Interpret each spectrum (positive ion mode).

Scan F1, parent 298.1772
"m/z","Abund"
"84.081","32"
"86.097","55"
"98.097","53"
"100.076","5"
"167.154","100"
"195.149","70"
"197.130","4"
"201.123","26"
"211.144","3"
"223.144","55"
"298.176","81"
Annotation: Tentative composition C14H24N3O4+. tR 1.6 min.
Annotated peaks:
84.081 = C5H10N+
86.097 = C5H12N+
98.097 = C6H12N+
100.076 = C5H10NO+
167.154 = C10H19N2+
195.149 = C11H19N2O+
201.123 = C9H17N2O3+ loss of C5H7NO
223.144 = C12H19N2O2+ loss of C2H5NO2
298.176 = C14H24N3O4+ precursor

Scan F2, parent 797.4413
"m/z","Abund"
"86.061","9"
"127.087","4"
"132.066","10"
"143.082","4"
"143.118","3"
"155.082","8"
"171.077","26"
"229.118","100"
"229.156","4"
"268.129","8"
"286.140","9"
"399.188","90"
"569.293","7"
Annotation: Tentative composition C36H61N8O12+. Another ion of the same compound would help confirm this. tR 1.7 min.
Annotated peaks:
86.061 = C4H8NO+
127.087 = C6H11N2O+
132.066 = C5H10NO3+
143.082 = C6H11N2O2+
155.082 = C7H11N2O2+
171.077 = C7H11N2O3+
229.118 = C10H17N2O4+
229.156 = C11H21N2O3+
268.129 = C12H18N3O4+
286.140 = C12H20N3O5+

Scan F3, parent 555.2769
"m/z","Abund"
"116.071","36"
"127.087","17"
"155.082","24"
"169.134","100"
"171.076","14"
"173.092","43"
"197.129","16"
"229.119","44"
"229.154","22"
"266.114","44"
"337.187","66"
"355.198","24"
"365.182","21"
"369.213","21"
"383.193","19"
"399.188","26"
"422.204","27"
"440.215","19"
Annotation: Fragments with one fitting formula: 173.092 C7H13N2O3+, 171.076 C7H11N2O3+, 169.134 C9H17N2O+, 155.082 C7H11N2O2+, 127.087 C6H11N2O+, 116.071 C5H10NO2+. No formula scored well. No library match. tR 1.7 min.

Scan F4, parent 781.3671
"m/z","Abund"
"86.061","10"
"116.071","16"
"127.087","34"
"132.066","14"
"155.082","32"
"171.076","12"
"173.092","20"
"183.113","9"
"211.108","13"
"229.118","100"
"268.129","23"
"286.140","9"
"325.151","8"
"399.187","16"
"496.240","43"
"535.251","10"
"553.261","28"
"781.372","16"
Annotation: Fragments with one fitting formula: 173.092 C7H13N2O3+, 171.076 C7H11N2O3+, 155.082 C7H11N2O2+, 132.066 C5H10NO3+, 127.087 C6H11N2O+, 116.071 C5H10NO2+, 86.061 C4H8NO+. No formula scored well. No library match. tR 1.7 min.

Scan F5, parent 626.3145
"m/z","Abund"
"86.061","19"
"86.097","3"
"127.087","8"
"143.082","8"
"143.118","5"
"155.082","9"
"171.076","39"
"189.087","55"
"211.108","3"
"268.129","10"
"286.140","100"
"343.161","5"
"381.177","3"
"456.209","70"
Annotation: Ion C27H44N7O10+, likely [M+H]+ of C27H43N7O10; structure open. tR 1.8 min.
Annotated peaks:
86.061 = C4H8NO+
127.087 = C6H11N2O+
143.082 = C6H11N2O2+
143.118 = C7H15N2O+
155.082 = C7H11N2O2+
171.076 = C7H11N2O3+
189.087 = C7H13N2O4+
268.129 = C12H18N3O4+
286.140 = C12H20N3O5+
456.209 = C19H30N5O8+

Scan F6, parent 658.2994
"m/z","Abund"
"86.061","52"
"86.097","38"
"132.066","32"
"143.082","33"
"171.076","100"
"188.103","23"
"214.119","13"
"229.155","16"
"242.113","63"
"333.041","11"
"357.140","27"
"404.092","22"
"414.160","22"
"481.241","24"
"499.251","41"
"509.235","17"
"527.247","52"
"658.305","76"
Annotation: Fragments with one fitting formula: 171.076 C7H11N2O3+, 143.082 C6H11N2O2+, 132.066 C5H10NO3+, 86.097 C5H12N+, 86.061 C4H8NO+. No formula scored well. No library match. tR 1.8 min.

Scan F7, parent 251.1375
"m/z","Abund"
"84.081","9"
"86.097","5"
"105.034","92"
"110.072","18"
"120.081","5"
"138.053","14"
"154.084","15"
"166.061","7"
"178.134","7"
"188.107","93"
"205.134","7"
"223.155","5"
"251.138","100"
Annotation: Likely 2-amino-6-(phenylformamido)hexanoic acid, NC(CCCCNC(=O)c1ccccc1)C(=O)O (C13H18N2O3, [M+H]+). tR 1.8 min.
Annotated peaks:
84.081 = C5H10N+
86.097 = C5H12N+
105.034 = C7H5O+ benzoyl
120.081 = C8H10N+
188.107 = C12H14NO+ loss of CH5NO2
205.134 = C12H17N2O+ loss of CH2O2
251.138 = C13H19N2O3+ precursor
Ranked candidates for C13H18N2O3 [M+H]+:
73% 2-amino-6-(phenylformamido)hexanoic acid, NC(CCCCNC(=O)c1ccccc1)C(=O)O
27% none of these

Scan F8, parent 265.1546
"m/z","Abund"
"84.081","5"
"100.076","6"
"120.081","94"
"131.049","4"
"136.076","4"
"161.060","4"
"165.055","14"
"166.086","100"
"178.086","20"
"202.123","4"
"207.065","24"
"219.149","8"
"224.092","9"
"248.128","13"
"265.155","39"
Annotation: Tentatively 2-(5-aminopentanoylamino)-3-phenylpropanoic acid, NCCCCC(=O)NC(Cc1ccccc1)C(=O)O or a related isomer (C14H20N2O3, [M+H]+). Class: Carboxylic acids and derivatives. tR 1.8 min.
Annotated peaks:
84.081 = C5H10N+
100.076 = C5H10NO+
120.081 = C8H10N+
136.076 = C8H10NO+
165.055 = C9H9O3+
166.086 = C9H12NO2+ loss of C5H9NO
178.086 = C10H12NO2+ loss of C4H9NO
219.149 = C13H19N2O+ loss of CH2O2
248.128 = C14H18NO3+ loss of NH3
265.155 = C14H21N2O3+ precursor
Ranked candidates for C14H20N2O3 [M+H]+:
16% 2-(5-aminopentanoylamino)-3-phenylpropanoic acid, NCCCCC(=O)NC(Cc1ccccc1)C(=O)O
11% 2-(4-aminopentanoylamino)-3-phenylpropanoic acid, CC(N)CCC(=O)NC(Cc1ccccc1)C(=O)O
4% 2-[(4-amino-2-methylbutanoyl)amino]-3-phenylpropanoic acid, CC(CCN)C(=O)NC(Cc1ccccc1)C(=O)O
69% none of these

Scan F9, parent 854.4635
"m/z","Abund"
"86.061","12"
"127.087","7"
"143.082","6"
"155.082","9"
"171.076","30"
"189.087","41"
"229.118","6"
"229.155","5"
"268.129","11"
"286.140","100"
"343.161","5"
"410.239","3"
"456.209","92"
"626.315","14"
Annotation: Fragments with one fitting formula: 171.076 C7H11N2O3+, 143.082 C6H11N2O2+, 127.087 C6H11N2O+, 86.061 C4H8NO+. No formula scored well. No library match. tR 1.8 min.

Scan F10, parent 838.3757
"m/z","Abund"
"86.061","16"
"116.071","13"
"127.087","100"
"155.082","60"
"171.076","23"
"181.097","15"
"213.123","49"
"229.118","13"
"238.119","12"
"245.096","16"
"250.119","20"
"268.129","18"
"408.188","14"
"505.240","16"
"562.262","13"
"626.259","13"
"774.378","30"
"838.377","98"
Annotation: Fragments with one fitting formula: 171.076 C7H11N2O3+, 155.082 C7H11N2O2+, 127.087 C6H11N2O+, 116.071 C5H10NO2+, 86.061 C4H8NO+. No formula scored well. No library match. tR 1.8 min.

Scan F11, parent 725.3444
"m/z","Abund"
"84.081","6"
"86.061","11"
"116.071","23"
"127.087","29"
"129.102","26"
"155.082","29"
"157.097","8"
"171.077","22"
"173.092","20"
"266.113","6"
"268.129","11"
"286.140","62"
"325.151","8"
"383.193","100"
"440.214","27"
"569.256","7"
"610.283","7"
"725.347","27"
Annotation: Fragments with one fitting formula: 173.092 C7H13N2O3+, 171.077 C7H11N2O3+, 157.097 C7H13N2O2+, 155.082 C7H11N2O2+, 129.102 C6H13N2O+, 127.087 C6H11N2O+, 116.071 C5H10NO2+, 86.061 C4H8NO+, 84.081 C5H10N+. No formula scored well. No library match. tR 1.9 min.

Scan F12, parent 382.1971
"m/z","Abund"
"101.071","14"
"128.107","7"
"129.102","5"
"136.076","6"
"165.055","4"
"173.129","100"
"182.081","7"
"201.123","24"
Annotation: Tentatively Thr-Val-Tyr, CC(C)C(NC(=O)C(N)C(C)O)C(=O)NC(Cc1ccc(O)cc1)C(=O)O or a related isomer (C18H27N3O6, [M+H]+). tR 1.9 min.
Annotated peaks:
101.071 = C4H9N2O+
128.107 = C7H14NO+
129.102 = C6H13N2O+
136.076 = C8H10NO+
165.055 = C9H9O3+
173.129 = C8H17N2O2+
182.081 = C9H12NO3+
201.123 = C9H17N2O3+
Ranked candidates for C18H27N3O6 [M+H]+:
31% Thr-Val-Tyr, CC(C)C(NC(=O)C(N)C(C)O)C(=O)NC(Cc1ccc(O)cc1)C(=O)O
69% none of these

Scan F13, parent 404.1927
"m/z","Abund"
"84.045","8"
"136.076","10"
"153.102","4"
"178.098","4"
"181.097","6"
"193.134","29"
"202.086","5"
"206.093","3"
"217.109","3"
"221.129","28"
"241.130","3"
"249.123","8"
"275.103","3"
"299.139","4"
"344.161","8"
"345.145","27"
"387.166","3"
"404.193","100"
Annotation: Ion C19H26N5O5+, likely [M+H]+ of C19H25N5O5; structure open. tR 1.9 min.
Annotated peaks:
84.045 = C4H6NO+
136.076 = C8H10NO+
153.102 = C8H13N2O+
178.098 = C9H12N3O+
181.097 = C9H13N2O2+
193.134 = C11H17N2O+
202.086 = C12H12NO2+
206.093 = C10H12N3O2+
217.109 = C11H13N4O+
221.129 = C12H17N2O2+
241.130 = C10H17N4O3+
249.123 = C13H17N2O3+
275.103 = C14H15N2O4+
299.139 = C17H19N2O3+
344.161 = C18H22N3O4+ loss of CH4N2O
345.145 = C18H21N2O5+ loss of CH5N3
387.166 = C19H23N4O5+ loss of NH3
404.193 = C19H26N5O5+ precursor

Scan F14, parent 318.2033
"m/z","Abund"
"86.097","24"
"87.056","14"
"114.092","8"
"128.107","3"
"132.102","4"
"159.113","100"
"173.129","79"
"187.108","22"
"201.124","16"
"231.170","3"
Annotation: Ion C14H28N3O5+, likely [M+H]+ of C14H27N3O5; structure open. Class: Carboxylic acids and derivatives. tR 2.0 min.
Annotated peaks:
86.097 = C5H12N+
87.056 = C3H7N2O+
114.092 = C6H12NO+
132.102 = C6H14NO2+
159.113 = C7H15N2O2+
173.129 = C8H17N2O2+
187.108 = C8H15N2O3+
201.124 = C9H17N2O3+
Ranked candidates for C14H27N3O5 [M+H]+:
25% Ser-Val-Leu, CC(C)CC(NC(=O)C(NC(=O)C(N)CO)C(C)C)C(=O)O
12% Ser-Val-Ile, CCC(C)C(NC(=O)C(NC(=O)C(N)CO)C(C)C)C(=O)O
63% none of these

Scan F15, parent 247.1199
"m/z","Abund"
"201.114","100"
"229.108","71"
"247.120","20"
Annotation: Losses from the precursor: H2O to 229.108, CH2O2 to 201.114. Ranked ion formulas (unconfirmed): C12H15N4O2+ (score 0.76, explains 100%). Top candidate: [M+H]+ of C12H14N4O2. If C12H15N4O2+: fragments: 229.108 C12H13N4O+, 201.114 C11H13N4+. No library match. tR 2.0 min.

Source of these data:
Species: Alteromonas
Acquired on: Q Exactive
This injection: extract: PPL SPE, not acidified; method: native ESI with post-column iron addition; genotype: wild type; medium: iron-supplemented medium
Project: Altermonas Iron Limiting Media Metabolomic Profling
